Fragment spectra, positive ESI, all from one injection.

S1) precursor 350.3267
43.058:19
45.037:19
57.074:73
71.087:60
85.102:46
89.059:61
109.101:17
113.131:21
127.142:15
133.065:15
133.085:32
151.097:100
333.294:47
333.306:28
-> Composition C19H44NO4+; not identified further. This scan alone may not settle the call. RT 482 s.

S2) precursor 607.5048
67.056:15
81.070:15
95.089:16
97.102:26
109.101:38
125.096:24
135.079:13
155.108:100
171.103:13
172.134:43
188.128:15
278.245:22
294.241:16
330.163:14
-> Low-mass fragments fit 155.108 C9H15O2+, 97.102 C7H13+, 81.070 C6H9+. RT 482 s.

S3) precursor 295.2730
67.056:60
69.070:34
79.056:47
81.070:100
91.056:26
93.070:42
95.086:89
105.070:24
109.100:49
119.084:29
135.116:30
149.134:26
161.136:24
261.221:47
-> Low-mass fragments fit 95.086 C7H11+, 81.070 C6H9+, 79.056 C6H7+, 69.070 C5H9+. RT 482 s.

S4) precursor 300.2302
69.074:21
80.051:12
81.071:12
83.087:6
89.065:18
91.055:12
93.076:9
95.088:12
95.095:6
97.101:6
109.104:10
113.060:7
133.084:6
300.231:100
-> Composition C18H31NNaO+; not identified further. Another ion of the same compound would help confirm this. RT 482 s.

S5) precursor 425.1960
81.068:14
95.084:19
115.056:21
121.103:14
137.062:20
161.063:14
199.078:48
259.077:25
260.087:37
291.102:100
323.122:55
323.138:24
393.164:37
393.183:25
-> Ion formula probably C25H29O6+. This scan alone may not settle the call. RT 482 s.

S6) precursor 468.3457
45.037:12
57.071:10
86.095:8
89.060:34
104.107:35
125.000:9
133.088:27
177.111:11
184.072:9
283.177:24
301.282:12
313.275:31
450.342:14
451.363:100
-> Low-mass fragments fit 104.107 C5H14NO+, 89.060 C4H9O2+, 86.095 C5H12N+, 57.071 C4H9+. Commonly read as 104.107 (choline), 89.060 (polyethylene glycol unit), though other structures fit. RT 482 s.

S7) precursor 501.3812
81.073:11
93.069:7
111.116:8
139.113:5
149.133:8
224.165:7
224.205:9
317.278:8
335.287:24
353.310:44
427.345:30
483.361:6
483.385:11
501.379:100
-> Low-mass fragments fit 149.133 C11H17+, 139.113 C9H15O+, 111.116 C8H15+. RT 482 s.

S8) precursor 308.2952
55.056:37 <C4H7+>
67.055:51 <C5H7+>
69.073:85
79.058:38
81.069:100 <C6H9+>
83.086:48 <C6H11+>
93.070:57 <C7H9+>
95.085:94 <C7H11+>
97.099:67
107.087:48 <C8H11+>
119.082:34
121.102:27 <C9H13+>
123.115:31
291.271:53 <C20H35O+ loss of NH3>
-> A weak lead: FA 20:2 amide, C20H37NO, [M+H]+. RT 483 s.

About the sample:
Source given for the study: unidentified soil organisms
MS platform: TripleTOF 5600
Material: soil
Method: positive mode, TripleTOF 5600
Dataset: Nitrogen deposition soil samples
MassIVE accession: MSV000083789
